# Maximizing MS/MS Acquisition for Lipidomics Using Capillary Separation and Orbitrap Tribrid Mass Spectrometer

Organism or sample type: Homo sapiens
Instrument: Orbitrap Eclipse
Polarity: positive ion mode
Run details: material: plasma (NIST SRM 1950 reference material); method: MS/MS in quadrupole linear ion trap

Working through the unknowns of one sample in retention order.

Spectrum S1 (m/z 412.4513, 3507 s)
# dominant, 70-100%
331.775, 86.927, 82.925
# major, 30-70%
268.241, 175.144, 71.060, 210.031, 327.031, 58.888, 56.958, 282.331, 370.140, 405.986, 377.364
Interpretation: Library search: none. Formula: undetermined.

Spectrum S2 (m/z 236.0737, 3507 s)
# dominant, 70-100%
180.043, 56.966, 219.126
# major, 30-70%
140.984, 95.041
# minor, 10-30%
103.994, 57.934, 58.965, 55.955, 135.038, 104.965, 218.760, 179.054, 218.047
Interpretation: Ion formula probably C12H14NO2S+. This scan alone may not settle the call. Much of the strong signal is not assigned to this ion.

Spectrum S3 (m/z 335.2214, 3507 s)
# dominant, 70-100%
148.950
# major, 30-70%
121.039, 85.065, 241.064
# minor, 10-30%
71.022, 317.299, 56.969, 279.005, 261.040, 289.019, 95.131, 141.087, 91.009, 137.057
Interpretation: Ion formula probably C20H31O4+.

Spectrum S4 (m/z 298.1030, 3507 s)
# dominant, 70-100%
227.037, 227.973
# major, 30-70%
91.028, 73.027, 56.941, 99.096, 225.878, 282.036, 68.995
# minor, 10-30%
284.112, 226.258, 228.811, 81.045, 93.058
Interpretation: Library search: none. Formula: undetermined.

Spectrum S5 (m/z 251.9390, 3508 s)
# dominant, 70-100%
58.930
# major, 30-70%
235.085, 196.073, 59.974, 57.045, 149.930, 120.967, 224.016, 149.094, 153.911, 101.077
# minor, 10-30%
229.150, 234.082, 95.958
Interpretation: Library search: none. Formula: undetermined.

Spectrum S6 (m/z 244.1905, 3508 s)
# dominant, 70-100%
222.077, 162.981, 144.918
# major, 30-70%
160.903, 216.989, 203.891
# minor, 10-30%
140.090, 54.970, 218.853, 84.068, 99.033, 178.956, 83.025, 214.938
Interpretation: Ion formula probably C13H26NO3+. Much of the strong signal is not assigned to this ion.

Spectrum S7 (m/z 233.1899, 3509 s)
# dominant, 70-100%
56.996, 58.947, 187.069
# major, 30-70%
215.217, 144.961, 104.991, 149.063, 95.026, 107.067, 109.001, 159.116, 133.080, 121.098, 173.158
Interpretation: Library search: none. Formula: undetermined.

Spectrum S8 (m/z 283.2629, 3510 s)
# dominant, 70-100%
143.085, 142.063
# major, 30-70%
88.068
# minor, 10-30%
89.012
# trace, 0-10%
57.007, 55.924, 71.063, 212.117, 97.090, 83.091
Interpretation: Ion formula probably C18H35O2+. Much of the strong signal is not assigned to this ion.

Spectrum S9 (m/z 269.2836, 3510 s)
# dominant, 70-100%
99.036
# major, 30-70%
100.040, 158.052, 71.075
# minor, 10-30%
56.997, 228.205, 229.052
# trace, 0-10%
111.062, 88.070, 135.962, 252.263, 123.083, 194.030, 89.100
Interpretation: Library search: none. Formula: undetermined.

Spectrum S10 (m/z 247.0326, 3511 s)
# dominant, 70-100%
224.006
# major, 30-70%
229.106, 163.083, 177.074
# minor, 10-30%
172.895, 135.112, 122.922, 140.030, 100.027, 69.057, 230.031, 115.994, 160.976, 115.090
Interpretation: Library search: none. Formula: undetermined.

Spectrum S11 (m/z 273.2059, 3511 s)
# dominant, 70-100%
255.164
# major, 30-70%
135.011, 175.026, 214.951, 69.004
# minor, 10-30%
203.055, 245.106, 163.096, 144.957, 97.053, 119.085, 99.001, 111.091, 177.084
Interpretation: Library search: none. Formula: undetermined.

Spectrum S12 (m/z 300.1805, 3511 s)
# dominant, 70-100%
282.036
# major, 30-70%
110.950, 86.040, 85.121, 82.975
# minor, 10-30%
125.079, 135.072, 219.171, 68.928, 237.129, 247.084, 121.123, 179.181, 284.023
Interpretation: Ion formula probably C15H26NO5+. Much of the strong signal is not assigned to this ion.

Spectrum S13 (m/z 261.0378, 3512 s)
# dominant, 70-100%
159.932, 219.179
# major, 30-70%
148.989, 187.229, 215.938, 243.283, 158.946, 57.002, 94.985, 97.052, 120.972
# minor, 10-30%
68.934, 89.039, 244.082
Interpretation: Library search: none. Formula: undetermined.

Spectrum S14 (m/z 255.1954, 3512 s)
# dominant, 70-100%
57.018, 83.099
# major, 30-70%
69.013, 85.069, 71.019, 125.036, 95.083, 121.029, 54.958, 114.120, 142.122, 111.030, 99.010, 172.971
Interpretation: The ion is C15H27O3+. This scan alone may not settle the call. Much of the strong signal is not assigned to this ion.

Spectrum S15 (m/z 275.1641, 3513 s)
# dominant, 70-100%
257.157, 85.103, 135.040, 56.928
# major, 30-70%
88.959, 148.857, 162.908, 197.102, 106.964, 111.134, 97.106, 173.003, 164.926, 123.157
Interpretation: Ion formula probably C17H23O3+. Much of the strong signal is not assigned to this ion.

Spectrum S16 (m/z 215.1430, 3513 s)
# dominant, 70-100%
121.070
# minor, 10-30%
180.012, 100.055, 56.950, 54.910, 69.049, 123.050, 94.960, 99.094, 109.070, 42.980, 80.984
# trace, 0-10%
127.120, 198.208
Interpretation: Ion formula probably C15H19O+. This ion alone may not settle the call. Much of the strong signal is not assigned to this ion.

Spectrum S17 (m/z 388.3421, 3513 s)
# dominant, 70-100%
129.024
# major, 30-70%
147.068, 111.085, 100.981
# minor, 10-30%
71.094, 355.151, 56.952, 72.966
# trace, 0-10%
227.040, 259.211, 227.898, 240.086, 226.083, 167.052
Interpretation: Ion formula probably C22H46NO4+. Much of the strong signal is not assigned to this ion.

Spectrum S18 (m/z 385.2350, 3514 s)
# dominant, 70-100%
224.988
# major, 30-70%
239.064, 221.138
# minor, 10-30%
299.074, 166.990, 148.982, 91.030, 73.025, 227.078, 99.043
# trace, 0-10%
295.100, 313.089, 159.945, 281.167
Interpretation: The ion is C22H34NaO4+. This ion alone may not settle the call. Much of the strong signal is not assigned to this ion.

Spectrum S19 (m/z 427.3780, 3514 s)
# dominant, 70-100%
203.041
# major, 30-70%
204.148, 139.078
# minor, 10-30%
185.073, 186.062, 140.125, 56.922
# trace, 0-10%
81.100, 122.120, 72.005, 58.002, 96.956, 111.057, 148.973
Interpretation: The ion is C26H51O4+. This scan alone may not settle the call. Much of the strong signal is not assigned to this ion.

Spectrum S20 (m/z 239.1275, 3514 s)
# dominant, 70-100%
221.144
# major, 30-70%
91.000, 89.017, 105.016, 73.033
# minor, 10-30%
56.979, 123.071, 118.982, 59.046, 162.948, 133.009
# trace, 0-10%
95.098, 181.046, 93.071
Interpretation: Ion formula probably C13H19O4+. This ion alone may not settle the call. Much of the strong signal is not assigned to this ion.

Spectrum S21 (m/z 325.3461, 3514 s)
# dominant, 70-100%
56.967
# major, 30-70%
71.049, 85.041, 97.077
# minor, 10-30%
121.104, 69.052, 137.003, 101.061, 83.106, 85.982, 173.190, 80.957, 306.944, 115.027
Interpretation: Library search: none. Formula: undetermined.

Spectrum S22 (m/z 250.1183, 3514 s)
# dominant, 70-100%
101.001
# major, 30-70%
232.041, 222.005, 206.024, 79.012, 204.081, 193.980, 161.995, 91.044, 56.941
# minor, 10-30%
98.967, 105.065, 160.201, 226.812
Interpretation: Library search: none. Formula: undetermined.

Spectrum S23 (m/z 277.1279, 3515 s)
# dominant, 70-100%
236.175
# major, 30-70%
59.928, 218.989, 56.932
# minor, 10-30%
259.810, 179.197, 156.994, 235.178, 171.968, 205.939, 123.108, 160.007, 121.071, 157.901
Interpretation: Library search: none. Formula: undetermined.

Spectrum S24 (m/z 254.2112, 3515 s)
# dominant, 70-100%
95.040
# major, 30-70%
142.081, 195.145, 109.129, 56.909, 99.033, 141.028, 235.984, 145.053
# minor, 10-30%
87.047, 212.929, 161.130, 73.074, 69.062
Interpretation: Ion formula probably C15H28NO2+. This ion alone may not settle the call. Much of the strong signal is not assigned to this ion.

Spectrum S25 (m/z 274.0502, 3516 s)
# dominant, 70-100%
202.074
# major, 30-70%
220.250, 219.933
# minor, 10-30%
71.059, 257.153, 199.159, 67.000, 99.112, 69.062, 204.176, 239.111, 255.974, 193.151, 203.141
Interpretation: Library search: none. Formula: undetermined.

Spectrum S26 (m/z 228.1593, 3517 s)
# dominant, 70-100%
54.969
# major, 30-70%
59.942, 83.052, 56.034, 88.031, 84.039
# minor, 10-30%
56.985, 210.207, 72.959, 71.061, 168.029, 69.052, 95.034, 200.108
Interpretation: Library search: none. Formula: undetermined.

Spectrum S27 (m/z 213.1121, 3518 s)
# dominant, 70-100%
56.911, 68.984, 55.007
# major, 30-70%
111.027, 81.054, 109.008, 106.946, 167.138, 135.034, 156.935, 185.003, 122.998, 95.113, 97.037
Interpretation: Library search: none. Formula: undetermined.

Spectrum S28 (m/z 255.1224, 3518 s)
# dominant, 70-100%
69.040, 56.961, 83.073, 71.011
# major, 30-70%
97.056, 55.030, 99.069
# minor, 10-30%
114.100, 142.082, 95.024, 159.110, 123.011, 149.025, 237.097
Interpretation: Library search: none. Formula: undetermined.

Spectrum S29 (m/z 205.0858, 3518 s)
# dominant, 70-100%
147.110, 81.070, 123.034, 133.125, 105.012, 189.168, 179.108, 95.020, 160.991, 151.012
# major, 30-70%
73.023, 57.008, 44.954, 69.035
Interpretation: Ion formula probably C12H13O3+. Much of the strong signal is not assigned to this ion.
